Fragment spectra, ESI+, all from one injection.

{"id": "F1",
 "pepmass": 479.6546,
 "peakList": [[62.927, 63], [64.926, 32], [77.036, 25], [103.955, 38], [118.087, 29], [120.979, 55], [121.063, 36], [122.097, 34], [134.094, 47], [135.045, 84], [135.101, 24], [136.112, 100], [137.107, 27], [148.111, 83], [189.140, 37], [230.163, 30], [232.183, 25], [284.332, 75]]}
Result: Reads as siloxane background ion. A better scan would help confirm this. Elutes at 13.6 min.

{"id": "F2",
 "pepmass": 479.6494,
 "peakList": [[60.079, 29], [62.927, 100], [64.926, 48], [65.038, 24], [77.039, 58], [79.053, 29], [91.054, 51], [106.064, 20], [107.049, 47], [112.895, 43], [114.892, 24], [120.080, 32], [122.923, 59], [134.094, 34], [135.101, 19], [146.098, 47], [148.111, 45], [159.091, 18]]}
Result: Reads as siloxane background ion. A better scan would help confirm this. Elutes at 13.6 min.

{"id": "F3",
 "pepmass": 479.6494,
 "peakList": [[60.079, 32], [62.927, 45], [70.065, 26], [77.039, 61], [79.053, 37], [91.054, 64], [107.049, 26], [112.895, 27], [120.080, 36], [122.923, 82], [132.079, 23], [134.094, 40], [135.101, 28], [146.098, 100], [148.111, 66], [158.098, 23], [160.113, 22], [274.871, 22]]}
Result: Reads as siloxane background ion. A better scan would help confirm this. Elutes at 13.5 min.

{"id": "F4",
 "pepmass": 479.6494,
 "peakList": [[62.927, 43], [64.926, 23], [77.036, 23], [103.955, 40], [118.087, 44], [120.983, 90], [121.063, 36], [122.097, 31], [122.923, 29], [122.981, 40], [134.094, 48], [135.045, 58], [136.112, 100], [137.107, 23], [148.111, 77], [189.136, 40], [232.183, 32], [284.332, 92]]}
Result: Reads as siloxane background ion. A better scan would help confirm this. Elutes at 13.6 min.

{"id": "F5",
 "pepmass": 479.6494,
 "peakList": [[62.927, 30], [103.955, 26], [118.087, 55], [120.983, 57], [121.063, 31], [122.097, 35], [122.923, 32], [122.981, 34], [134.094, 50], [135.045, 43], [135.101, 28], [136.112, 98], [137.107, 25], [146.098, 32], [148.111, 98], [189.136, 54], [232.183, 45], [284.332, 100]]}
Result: Reads as siloxane background ion. A better scan would help confirm this. Elutes at 13.5 min.

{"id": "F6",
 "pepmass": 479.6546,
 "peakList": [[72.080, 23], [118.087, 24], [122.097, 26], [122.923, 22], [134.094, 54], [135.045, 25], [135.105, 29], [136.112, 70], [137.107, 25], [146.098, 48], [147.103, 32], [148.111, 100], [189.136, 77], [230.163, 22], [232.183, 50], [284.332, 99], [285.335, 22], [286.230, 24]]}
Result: Reads as siloxane background ion. A better scan would help confirm this. Elutes at 13.5 min.

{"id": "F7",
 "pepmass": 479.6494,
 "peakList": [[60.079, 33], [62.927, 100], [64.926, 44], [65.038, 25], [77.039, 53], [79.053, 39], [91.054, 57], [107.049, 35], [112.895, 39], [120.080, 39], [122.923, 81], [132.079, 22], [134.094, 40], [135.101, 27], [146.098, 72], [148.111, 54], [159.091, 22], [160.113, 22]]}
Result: Reads as siloxane background ion. A better scan would help confirm this. Elutes at 13.5 min.

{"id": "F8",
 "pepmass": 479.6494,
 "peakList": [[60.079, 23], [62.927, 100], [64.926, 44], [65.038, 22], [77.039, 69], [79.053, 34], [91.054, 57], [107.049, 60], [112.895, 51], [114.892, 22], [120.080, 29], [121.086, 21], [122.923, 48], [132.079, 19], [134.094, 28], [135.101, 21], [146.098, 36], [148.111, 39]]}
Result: Reads as siloxane background ion. A better scan would help confirm this. Elutes at 13.6 min.

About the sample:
Study organism: Water
Material: drinking water passive sampler extract
Method: in-house method, reversed-phase LC-HRMS
